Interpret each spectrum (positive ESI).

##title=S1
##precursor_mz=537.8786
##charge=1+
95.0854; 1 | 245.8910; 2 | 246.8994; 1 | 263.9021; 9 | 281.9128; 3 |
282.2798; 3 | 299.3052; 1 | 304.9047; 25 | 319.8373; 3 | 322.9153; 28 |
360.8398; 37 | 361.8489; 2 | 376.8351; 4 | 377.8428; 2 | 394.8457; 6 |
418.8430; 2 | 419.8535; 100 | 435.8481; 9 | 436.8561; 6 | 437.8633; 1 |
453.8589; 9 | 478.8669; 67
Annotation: Reads as inorganic or metal-containing ion. (p = 0.80). Observed at 23.8 min.

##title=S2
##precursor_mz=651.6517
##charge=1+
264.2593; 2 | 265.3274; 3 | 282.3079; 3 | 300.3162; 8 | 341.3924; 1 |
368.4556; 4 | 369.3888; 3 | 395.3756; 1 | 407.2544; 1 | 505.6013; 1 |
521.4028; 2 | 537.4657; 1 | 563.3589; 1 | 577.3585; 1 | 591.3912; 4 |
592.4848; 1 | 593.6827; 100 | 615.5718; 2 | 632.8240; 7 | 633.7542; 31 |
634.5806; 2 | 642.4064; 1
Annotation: Reads as inorganic or metal-containing ion. A better scan would help confirm this. (p = 0.78). Observed at 24.0 min.

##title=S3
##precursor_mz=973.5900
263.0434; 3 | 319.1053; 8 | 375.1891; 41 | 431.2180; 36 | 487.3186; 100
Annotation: Ion formula probably C58H87O8P2+. A better scan would help confirm this. Observed at 6.1 min.

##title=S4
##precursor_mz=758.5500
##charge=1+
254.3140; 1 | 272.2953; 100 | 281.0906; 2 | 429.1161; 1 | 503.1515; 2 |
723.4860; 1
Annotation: Tentative formulas, best first: C52H72NO3+, score 0.29; C45H77NO6P+, score 0.11. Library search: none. Observed at 5.7 min.

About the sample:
Instrument: LTQ Velos ETD
Sample: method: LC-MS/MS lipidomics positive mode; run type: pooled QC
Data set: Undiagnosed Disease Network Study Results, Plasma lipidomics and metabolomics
